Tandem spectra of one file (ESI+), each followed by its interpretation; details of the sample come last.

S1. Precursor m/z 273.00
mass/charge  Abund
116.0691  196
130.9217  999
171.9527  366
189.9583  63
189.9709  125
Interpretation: Reads as inorganic or metal-containing ion. A better scan would help confirm this. tR 8.8 min.

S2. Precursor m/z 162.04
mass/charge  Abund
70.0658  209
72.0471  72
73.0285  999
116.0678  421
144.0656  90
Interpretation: No formula scored well. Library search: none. tR 8.8 min.

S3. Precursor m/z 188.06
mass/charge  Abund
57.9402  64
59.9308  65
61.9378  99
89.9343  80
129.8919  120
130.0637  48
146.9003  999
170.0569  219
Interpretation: Reads as inorganic or metal-containing ion. A better scan would help confirm this. tR 8.8 min.

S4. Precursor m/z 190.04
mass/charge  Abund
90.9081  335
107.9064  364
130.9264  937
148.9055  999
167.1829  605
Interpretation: Reads as inorganic or metal-containing ion. A better scan would help confirm this. tR 8.8 min.

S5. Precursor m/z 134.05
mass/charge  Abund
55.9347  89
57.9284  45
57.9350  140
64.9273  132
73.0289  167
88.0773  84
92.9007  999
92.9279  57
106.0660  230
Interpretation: Reads as inorganic or metal-containing ion. tR 8.8 min.

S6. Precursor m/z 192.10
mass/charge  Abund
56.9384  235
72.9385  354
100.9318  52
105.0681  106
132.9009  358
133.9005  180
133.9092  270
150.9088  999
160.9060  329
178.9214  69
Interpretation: Reads as inorganic or metal-containing ion. tR 8.8 min.

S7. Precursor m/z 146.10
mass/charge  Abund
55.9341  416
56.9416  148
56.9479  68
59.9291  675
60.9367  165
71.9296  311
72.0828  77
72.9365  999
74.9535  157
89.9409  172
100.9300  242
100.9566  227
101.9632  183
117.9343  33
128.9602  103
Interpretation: Reads as inorganic or metal-containing ion. tR 8.8 min.

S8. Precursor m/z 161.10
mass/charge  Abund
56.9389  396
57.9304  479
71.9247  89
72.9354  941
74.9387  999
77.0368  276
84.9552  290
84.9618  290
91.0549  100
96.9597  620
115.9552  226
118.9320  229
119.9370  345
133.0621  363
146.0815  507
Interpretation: Reads as inorganic or metal-containing ion. A better scan would help confirm this. tR 8.8 min.

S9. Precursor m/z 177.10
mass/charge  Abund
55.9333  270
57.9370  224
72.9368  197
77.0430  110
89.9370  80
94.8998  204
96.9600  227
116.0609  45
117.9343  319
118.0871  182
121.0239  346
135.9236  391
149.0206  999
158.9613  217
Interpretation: Reads as inorganic or metal-containing ion. A better scan would help confirm this. tR 8.8 min.

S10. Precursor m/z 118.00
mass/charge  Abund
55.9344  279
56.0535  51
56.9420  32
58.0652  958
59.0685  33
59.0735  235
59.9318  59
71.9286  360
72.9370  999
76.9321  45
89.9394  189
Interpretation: Reads as inorganic or metal-containing ion. tR 8.8 min.

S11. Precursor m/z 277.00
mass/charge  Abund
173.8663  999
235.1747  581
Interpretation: Reads as inorganic or metal-containing ion. A better scan would help confirm this. tR 8.8 min.

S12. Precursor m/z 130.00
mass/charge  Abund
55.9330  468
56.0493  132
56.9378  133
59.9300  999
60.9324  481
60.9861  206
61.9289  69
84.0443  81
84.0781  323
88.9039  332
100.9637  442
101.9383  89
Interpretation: Reads as inorganic or metal-containing ion. tR 8.8 min.

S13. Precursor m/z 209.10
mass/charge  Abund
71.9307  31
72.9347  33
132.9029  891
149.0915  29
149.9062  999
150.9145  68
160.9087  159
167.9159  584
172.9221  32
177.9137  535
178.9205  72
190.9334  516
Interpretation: Reads as inorganic or metal-containing ion. tR 8.8 min.

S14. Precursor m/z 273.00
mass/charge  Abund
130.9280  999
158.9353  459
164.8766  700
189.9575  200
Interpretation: Reads as inorganic or metal-containing ion. A better scan would help confirm this. tR 8.8 min.

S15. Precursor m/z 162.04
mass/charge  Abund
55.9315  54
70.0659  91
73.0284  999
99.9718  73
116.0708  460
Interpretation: No formula scored well. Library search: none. tR 8.8 min.

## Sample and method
Instrument: ABI Sciex 5600 TripleTOF
Preparation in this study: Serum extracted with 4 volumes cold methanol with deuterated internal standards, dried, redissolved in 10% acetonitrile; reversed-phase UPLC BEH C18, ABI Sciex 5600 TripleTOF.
Run type: standard
Sample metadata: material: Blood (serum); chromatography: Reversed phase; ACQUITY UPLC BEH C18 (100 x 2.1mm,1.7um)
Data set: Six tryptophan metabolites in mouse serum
